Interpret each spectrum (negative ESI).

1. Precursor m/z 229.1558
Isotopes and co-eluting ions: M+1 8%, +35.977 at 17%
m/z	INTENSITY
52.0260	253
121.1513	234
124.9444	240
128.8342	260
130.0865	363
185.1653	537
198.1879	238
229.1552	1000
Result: Tentative composition C11H21N2O3-. This scan alone may not settle the call. It comes off at 1.9 min. CE 35.

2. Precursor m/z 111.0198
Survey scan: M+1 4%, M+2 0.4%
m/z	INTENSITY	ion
67.0298	11	C3H3N2- (CO2 lost)
68.0137	33	C3H2NO- (HNCO lost)
111.0196	1000	precursor
Result: Likely formula C4H4N2O2 ([M-H]-, ion C4H3N2O2-). This scan alone may not settle the call. Confidence 0.77. It comes off at 1.9 min. CE 35.
Structure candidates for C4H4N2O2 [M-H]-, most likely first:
  Uracil, O=c1cc[nH]c(=O)[nH]1, p=29%
  Cellocidin, NC(=O)C#CC(N)=O, p=3%
  other, p=68%

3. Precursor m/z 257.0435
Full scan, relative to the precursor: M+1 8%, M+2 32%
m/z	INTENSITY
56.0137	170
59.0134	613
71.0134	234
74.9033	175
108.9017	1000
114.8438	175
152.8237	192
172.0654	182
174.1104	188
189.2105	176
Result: Reads as inorganic or metal-containing ion. This scan alone may not settle the call. Confidence 0.78. It comes off at 1.9 min. CE 35.

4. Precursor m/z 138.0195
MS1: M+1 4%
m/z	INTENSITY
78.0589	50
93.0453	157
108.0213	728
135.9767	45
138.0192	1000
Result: Tentative composition C6H4NO3-. It comes off at 1.9 min. CE 35.

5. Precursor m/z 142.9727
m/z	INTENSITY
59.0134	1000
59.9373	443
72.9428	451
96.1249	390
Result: Reads as inorganic or metal-containing ion. This scan alone may not settle the call. Confidence 0.78. The spectrum may be mixed. It comes off at 1.9 min. CE 35.

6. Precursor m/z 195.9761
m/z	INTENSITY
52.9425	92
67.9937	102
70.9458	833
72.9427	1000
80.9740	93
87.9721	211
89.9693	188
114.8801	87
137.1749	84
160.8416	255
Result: Reads as inorganic or metal-containing ion. Confidence 0.80. It comes off at 1.9 min. CE 35.

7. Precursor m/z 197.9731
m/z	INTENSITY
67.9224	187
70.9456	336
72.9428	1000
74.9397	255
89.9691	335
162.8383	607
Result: Reads as inorganic or metal-containing ion. Confidence 0.80. It comes off at 1.9 min. CE 35.

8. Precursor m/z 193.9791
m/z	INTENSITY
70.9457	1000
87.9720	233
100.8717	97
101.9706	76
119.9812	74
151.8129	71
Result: Reads as inorganic or metal-containing ion. Confidence 0.65. It comes off at 1.9 min. CE 35.

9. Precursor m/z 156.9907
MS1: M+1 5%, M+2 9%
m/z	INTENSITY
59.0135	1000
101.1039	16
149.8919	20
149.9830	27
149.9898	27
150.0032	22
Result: Losses from the precursor: H3PO4 to 59.0135. It comes off at 1.9 min. CE 35.

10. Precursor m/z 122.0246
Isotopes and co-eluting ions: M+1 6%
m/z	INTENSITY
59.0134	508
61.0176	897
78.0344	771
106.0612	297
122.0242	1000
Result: Likely formula C6H5NO2 ([M-H]-, ion C6H4NO2-). It comes off at 1.9 min. CE 35.

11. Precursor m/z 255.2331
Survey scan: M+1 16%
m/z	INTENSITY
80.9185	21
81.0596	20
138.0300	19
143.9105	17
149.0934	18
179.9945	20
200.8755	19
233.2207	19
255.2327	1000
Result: Tentative composition C16H31O2-. It comes off at 2.0 min. CE 35.

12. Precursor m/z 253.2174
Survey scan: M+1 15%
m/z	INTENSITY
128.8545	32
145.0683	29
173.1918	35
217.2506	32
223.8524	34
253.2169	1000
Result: Tentative composition C16H29O2-. It comes off at 2.0 min. CE 35.

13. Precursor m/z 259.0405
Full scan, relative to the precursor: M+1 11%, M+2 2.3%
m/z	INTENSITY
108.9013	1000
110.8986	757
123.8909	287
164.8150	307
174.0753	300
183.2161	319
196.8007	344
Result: Reads as inorganic or metal-containing ion. Confidence 0.65. It comes off at 2.0 min. CE 35.

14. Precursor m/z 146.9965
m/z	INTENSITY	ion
59.0135	377	C2H3O2- (C2HClN2 lost)
66.0463	50
71.0499	797
85.1223	54
109.8979	52
111.0196	1000	C4H3N2O2- (HCl lost)
Result: Likely formula C4H5ClN2O2 ([M-H]-, ion C4H4ClN2O2-). This scan alone may not settle the call. Confidence 0.78. The spectrum may be mixed. It comes off at 2.0 min. CE 35.

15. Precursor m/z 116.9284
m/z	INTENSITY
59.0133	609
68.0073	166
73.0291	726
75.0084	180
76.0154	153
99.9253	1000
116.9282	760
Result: No confident match or formula. It comes off at 2.0 min. CE 35.

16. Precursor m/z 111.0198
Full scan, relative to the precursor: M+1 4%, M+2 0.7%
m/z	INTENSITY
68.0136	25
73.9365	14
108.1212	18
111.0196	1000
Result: The ion is C4H3N2O2-. This scan alone may not settle the call. It comes off at 2.0 min. CE 35.

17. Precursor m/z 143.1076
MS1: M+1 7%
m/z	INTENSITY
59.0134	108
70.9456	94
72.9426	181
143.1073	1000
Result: Tentative composition C8H15O2-. It comes off at 2.0 min. CE 35.

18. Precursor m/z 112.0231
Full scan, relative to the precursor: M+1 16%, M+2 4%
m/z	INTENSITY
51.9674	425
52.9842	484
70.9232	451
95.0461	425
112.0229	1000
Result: Reads as inorganic or metal-containing ion. Confidence 0.65. It comes off at 2.0 min. CE 35.

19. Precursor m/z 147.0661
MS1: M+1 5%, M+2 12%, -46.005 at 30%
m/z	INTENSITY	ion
56.0098	56
59.0135	360	C2H3O2- (C4H8O2 lost)
71.0499	820	C4H7O- (C2H4O3 lost)
81.9759	57
111.0196	1000
147.0657	235	precursor
Result: The ion is C6H11O4-. Confidence 0.98. It comes off at 2.0 min. CE 35.

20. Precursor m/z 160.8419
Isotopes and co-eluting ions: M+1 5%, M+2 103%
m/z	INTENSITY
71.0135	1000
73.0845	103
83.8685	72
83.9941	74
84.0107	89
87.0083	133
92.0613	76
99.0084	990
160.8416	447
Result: No annotation. It comes off at 2.0 min. CE 35.

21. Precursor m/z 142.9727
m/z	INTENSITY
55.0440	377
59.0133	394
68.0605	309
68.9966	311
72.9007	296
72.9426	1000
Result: Reads as inorganic or metal-containing ion. This scan alone may not settle the call. Confidence 0.78. The spectrum may be mixed. It comes off at 2.0 min. CE 35.

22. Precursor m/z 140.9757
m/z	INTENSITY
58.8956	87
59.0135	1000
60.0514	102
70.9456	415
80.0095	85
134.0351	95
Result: Not annotated. It comes off at 2.0 min. CE 35.

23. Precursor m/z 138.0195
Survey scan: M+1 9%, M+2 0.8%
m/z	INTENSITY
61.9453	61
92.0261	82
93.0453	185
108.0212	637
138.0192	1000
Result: The ion is C6H4NO3-. It comes off at 2.0 min. CE 35.

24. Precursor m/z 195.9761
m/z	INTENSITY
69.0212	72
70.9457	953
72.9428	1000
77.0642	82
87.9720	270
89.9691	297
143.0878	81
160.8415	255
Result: Reads as inorganic or metal-containing ion. Confidence 0.80. It comes off at 2.0 min. CE 35.

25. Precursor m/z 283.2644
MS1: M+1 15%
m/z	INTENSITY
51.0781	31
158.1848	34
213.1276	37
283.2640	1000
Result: Tentative composition C18H35O2-. It comes off at 2.0 min. CE 35.

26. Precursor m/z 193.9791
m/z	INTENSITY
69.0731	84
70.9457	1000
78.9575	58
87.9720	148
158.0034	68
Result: Reads as inorganic or metal-containing ion. Confidence 0.65. It comes off at 2.0 min. CE 35.

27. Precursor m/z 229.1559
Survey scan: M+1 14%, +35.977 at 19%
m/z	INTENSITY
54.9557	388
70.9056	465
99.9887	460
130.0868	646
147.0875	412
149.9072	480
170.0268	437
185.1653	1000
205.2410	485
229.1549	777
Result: Tentative composition C11H21N2O3-. This scan alone may not settle the call. Some main peaks are unassigned, so the spectrum may be mixed. It comes off at 2.0 min. CE 35.

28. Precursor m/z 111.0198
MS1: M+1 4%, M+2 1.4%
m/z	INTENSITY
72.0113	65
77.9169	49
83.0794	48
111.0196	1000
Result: The ion is C4H3N2O2-. This scan alone may not settle the call. It comes off at 2.0 min. CE 35.

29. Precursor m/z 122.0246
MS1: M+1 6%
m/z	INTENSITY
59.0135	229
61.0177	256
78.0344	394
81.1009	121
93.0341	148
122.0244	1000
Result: Likely formula C6H5NO2 ([M-H]-, ion C6H4NO2-). It comes off at 2.0 min. CE 35.

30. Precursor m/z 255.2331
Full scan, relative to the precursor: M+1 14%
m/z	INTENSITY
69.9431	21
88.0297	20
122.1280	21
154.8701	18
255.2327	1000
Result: Tentative composition C16H31O2-. This scan alone may not settle the call. It comes off at 2.0 min. CE 35.

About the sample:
Organism: Vibrio cholerae
Instrument: Thermo Fusion Orbitrap
Study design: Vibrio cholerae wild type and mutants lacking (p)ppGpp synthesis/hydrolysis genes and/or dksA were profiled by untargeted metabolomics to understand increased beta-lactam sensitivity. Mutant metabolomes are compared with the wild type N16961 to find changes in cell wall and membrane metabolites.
Strain: N16961 background
Material: bacterial cells
Method: hilic neg
Sample: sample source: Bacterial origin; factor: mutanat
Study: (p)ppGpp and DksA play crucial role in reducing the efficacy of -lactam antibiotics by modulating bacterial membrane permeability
